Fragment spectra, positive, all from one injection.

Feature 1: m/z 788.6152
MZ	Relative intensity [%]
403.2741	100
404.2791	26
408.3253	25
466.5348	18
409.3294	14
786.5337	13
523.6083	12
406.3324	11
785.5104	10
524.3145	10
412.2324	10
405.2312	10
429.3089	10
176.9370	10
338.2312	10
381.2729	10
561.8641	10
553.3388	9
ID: Tentatively the lipid PC 36:1 (C44H86NO8P, [M+H]+). Estimated probability 0.58. Elutes at 9.7 min.
Peak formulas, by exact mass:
- 338.2312 = C19H32NO4+
- 406.3324 = C25H44NO3+
- 409.3294 = C25H45O4+
- 466.5348 = C32H68N+

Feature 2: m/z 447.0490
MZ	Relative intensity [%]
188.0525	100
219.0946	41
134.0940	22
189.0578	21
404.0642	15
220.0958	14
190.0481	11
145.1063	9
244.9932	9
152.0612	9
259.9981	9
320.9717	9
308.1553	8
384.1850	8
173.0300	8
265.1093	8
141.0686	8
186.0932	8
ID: Best ion formula, uncertain: C19H22Cl3N2O2S+. Estimated probability 0.58. Elutes at 5.3 min.
Possible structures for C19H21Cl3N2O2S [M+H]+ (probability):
- 20% 4-O-Demethylbarbamide, CC(CC(=O)CC(=O)N(C)C(Cc1ccccc1)c1nccs1)C(Cl)(Cl)Cl
- 4% CC(CC(O)=CC(=O)N(C)C(Cc1ccccc1)c1nccs1)C(Cl)(Cl)Cl (in silico)
- 76% something else
Peak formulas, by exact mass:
- 141.0686 = C11H9+
- 145.1063 = C8H17S+
- 188.0525 = C11H10NS+
- 259.9981 = C8H13Cl3NO2+
- 265.1093 = C14H18ClN2O+

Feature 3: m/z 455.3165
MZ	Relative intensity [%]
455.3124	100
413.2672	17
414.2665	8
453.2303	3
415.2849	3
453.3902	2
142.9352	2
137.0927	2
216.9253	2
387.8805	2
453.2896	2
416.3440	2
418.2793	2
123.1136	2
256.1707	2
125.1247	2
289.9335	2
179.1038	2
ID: Best ion formula, uncertain: C29H43O4+. This ion alone may not settle the call. Elutes at 10.0 min.

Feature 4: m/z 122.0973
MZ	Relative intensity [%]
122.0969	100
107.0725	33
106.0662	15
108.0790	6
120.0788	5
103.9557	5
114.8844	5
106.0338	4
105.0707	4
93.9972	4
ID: Tentatively N,N-Dimethylaniline, CN(C)c1ccccc1 or a related isomer (C8H11N, [M+H]+). Class: Pyridines and derivatives. Estimated probability 0.57. Elutes at 10.2 min.
Possible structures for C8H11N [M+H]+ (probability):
- 28% N,N-Dimethylaniline, CN(C)c1ccccc1
- 5% 2,4,6-Trimethylpyridine, Cc1cc(C)nc(C)c1
- 67% something else
Peak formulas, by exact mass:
- 105.0707 = C8H9+ loss of NH3
- 106.0662 = C7H8N+ loss of CH4
- 108.0790 = C7H10N+ loss of CH2
- 122.0969 = precursor

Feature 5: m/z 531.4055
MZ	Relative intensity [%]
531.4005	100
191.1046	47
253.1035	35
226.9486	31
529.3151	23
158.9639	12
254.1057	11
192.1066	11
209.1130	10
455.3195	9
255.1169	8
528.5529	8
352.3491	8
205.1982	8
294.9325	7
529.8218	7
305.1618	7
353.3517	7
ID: Best ion formula, uncertain: C33H55O5+. Elutes at 11.5 min.

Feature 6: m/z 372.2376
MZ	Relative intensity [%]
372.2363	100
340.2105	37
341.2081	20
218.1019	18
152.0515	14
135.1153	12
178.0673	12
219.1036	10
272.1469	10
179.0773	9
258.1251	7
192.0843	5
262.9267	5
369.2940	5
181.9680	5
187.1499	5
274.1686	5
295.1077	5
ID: Best ion formula, uncertain: C23H34NOS+. Estimated probability 0.58. Elutes at 9.0 min.
Possible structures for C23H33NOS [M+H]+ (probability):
- 37% C=CCC(CCC(C)=CC=CCCC=Cc1csc(C2CC2C)n1)OC
- 7% C=CCC(CCC(C)=CC=CCCC=Cc1nc(C2CC2C)cs1)OC
- 56% something else
Peak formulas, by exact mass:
- 135.1153 = C10H15+
- 152.0515 = C8H10NS+
- 178.0673 = C10H12NS+
- 192.0843 = C11H14NS+
- 218.1019 = C13H16NS+
- 272.1469 = C17H22NS+
- 340.2105 = C22H30NS+ loss of CH4O
- 372.2363 = precursor

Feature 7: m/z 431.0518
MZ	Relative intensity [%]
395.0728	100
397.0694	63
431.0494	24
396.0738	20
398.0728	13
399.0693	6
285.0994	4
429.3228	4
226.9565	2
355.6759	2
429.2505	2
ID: Best ion formula, uncertain: C17H23Cl3N2NaOS+. This ion alone may not settle the call. Estimated probability 0.59. Elutes at 5.9 min.
Peak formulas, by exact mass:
- 395.0728 = C17H22Cl2N2NaOS+ loss of HCl
- 431.0494 = precursor

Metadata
Organism: Cyanobacteria
Acquired on: maXis
Preparation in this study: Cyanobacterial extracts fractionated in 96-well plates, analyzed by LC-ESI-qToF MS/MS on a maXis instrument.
Method: LC-ESI-qToF MS/MS, maXis
Dataset: Cyanobacteria
MassIVE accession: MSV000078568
